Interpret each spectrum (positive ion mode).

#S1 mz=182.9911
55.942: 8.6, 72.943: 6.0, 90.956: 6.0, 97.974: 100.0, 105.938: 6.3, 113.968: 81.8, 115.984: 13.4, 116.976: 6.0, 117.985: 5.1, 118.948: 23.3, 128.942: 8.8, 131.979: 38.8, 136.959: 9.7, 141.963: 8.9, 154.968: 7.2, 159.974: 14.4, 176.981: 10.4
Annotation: Reads as inorganic or metal-containing ion. Retention 0.1 min.

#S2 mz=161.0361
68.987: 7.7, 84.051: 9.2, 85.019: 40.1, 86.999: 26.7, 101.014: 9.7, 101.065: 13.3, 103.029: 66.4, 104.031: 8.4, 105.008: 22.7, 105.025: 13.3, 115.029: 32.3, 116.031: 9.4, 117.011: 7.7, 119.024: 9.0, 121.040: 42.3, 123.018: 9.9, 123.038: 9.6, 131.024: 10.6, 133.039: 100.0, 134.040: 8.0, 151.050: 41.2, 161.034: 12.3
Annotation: Ranked ion formulas (unconfirmed): C8H5N2O2+, score 0.83. The first would be C8H4N2O2 as [M+H]+. Retention 0.3 min.

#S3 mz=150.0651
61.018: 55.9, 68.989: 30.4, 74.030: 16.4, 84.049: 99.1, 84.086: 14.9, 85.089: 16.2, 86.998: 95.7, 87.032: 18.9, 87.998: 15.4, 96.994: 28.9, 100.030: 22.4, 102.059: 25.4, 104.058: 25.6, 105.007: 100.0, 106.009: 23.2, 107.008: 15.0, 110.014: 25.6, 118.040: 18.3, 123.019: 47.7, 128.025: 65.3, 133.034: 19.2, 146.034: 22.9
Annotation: Precursor loses CH4O to 118.040, C2H7N to 105.007. Retention 0.4 min.

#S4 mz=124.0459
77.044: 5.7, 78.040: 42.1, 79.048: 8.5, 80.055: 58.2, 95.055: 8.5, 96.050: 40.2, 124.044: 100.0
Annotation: Precursor loses CO to 96.050, CO2 to 80.055, CH2O2 to 78.040. Retention 0.4 min.

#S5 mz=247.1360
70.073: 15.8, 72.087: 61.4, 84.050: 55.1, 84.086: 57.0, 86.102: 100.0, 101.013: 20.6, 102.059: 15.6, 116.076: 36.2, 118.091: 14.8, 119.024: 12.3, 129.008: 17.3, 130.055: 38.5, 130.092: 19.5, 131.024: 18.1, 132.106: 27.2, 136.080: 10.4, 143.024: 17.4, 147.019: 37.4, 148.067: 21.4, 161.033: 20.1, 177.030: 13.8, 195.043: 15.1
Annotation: Ion formula probably C15H19O3+. The call may need more than this one scan. Much of the strong signal is not assigned to this ion. Retention 0.4 min.

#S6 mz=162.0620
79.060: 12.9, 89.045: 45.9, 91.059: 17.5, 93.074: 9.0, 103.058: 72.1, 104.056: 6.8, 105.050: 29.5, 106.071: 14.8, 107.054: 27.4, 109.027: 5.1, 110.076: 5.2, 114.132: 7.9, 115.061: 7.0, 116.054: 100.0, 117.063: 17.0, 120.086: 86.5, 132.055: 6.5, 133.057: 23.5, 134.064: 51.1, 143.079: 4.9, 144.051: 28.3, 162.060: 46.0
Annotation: Ion C6H12NO2S+, likely [M+H]+ of C6H11NO2S; structure open. Retention 0.9 min.
Assigned peaks: 162.060 precursor; 134.064 C5H12NOS+ (CO lost); 116.054 C5H10NS+ (CH2O2 lost); 107.054 C4H11OS+ (C2HNO lost); 103.058 C5H11S+ (CHNO2 lost); 91.059 C4H11S+ (C2HNO2 lost)

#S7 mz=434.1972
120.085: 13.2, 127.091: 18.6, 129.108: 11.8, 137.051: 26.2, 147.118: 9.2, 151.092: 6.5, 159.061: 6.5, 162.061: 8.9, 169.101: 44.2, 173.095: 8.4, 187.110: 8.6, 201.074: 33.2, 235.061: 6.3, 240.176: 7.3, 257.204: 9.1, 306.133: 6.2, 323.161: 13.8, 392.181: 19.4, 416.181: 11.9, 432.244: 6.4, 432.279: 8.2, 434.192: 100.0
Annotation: Not annotated. Retention 0.9 min.

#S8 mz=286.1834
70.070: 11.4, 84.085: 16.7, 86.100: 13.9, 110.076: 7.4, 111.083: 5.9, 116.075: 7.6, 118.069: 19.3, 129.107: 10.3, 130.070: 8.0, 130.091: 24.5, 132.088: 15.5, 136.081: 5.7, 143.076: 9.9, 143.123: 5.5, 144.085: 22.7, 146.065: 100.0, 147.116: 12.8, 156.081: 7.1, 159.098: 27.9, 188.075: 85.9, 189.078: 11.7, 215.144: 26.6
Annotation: Ranked ion formulas (unconfirmed): C15H28NO2S+, score 0.33. Retention 1.6 min.

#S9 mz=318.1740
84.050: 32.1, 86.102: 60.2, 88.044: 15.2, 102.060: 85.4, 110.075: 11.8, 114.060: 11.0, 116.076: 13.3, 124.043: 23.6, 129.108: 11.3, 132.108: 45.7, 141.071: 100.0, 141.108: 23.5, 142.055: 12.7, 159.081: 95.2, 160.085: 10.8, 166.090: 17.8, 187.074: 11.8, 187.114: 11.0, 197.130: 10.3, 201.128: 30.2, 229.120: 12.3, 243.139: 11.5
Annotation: Reads as calcium adduct ion (CaC17H28NO2+). Retention 2.3 min.

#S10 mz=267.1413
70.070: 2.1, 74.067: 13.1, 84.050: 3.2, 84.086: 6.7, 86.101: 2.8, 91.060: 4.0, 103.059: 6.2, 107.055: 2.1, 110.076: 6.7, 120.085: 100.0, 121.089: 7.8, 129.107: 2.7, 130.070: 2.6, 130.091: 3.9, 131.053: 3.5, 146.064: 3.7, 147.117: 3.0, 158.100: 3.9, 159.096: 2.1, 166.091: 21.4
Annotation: Ion formula probably C18H19O2+. The call may need more than this one scan. Much of the strong signal is not assigned to this ion. Retention 2.4 min.

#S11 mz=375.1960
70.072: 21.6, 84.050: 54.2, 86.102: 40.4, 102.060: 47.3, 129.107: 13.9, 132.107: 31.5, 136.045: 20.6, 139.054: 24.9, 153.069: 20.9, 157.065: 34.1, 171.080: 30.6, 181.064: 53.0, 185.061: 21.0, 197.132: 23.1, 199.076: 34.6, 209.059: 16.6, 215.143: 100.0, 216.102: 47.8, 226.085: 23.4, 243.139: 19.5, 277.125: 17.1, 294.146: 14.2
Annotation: Reads as calcium adduct ion (CaC16H34N3O2Cl+). Retention 2.5 min.

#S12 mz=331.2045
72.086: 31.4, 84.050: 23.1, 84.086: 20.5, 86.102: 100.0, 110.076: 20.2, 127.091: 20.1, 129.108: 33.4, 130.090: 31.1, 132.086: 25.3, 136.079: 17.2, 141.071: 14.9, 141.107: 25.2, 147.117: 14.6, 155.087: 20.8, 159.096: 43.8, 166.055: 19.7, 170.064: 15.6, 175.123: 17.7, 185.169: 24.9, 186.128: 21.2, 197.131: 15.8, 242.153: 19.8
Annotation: No annotation. Retention 2.5 min.

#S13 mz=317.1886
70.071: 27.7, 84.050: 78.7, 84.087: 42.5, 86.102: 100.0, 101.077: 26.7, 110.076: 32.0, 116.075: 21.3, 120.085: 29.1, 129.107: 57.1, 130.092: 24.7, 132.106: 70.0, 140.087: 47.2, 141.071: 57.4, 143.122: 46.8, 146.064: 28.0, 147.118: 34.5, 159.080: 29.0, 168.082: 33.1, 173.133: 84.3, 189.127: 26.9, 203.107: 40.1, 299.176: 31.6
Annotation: Not annotated. Retention 2.5 min.

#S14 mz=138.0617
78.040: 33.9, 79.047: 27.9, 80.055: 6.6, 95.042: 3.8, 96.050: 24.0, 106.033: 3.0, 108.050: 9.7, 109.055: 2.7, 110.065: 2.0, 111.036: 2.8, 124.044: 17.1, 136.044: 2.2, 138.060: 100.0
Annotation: Precursor loses CH2O to 108.050, C2H4O2 to 78.040. Retention 2.6 min.

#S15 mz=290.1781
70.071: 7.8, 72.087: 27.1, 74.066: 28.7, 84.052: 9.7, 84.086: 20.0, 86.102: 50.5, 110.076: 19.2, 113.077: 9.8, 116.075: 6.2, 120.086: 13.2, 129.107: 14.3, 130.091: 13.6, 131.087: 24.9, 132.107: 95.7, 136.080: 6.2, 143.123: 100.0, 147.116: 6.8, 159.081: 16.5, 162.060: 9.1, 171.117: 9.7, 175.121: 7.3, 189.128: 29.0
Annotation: No annotation. Retention 2.6 min.

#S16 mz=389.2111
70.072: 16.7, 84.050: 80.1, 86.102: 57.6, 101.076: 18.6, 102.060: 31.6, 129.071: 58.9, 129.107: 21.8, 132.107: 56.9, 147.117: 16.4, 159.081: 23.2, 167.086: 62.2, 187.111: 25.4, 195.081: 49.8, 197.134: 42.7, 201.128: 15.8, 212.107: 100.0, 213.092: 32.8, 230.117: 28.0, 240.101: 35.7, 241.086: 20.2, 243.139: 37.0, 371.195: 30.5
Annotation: Unassigned. Retention 2.6 min.

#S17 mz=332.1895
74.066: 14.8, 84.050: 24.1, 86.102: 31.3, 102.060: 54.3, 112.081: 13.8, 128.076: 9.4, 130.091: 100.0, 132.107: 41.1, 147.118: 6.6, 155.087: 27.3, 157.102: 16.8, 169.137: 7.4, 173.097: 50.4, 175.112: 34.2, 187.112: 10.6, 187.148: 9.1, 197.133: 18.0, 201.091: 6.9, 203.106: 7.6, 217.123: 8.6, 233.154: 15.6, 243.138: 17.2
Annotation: Ion formula probably C19H26NO4+. A better scan would help confirm this. Much of the strong signal is not assigned to this ion. Retention 2.6 min.

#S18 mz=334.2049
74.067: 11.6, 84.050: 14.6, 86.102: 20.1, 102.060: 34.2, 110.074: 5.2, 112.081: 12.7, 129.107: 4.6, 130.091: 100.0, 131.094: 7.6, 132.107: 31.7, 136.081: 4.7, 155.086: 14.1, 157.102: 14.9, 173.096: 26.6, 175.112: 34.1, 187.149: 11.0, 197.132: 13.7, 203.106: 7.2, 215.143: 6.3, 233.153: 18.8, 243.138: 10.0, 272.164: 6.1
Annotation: Ion formula probably C16H32NO4S+. The call may need more than this one scan. Much of the strong signal is not assigned to this ion. Retention 2.7 min.

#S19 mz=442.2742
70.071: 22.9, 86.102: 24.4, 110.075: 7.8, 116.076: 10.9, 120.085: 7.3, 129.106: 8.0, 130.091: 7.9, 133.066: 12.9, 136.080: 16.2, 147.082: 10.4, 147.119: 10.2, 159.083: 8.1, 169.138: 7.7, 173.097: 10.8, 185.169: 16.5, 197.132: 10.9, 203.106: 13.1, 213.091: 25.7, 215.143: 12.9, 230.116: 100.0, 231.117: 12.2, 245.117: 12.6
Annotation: Ranked ion formulas (unconfirmed): C23H41NO5P+, score 0.23. Retention 2.7 min.

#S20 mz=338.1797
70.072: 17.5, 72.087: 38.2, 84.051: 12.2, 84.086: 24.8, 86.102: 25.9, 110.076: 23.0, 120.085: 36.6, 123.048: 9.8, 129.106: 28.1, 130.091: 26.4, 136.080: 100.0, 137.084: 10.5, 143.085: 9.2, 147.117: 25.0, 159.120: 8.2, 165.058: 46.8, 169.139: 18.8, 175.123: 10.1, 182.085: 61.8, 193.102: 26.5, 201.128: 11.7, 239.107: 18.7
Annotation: Ranked ion formulas (unconfirmed): C18H28NO3S+, score 0.20. Retention 2.7 min.

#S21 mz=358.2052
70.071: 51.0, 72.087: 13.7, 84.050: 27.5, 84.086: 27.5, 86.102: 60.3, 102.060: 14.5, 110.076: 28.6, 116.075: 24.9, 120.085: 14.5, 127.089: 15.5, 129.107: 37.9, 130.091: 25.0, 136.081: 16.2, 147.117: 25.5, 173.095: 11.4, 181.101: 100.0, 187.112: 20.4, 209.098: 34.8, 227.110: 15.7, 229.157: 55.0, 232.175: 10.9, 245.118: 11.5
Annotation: Ion formula probably C21H28NO4+. A better scan would help confirm this. Much of the strong signal is not assigned to this ion. Retention 2.8 min.

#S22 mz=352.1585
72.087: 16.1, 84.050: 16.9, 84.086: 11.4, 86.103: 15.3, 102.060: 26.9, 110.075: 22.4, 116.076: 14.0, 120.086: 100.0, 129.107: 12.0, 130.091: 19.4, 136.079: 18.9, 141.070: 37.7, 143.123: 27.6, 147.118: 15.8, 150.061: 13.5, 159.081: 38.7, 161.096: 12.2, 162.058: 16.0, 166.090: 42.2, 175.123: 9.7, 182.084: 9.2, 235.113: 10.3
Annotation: Unknown. Retention 2.8 min.

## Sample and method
Organism or sample type: Mus musculus
MS platform: impact
Extract: 50% methanol
Treatment: uninfected control
Health: healthy
Infection phase: post
Latitude and longitude as deposited: 32.84 N, 117.26 W
Time: day 24 post-infection
Material: feces
Method: LC-MS C18 positive ESI, maXis Impact
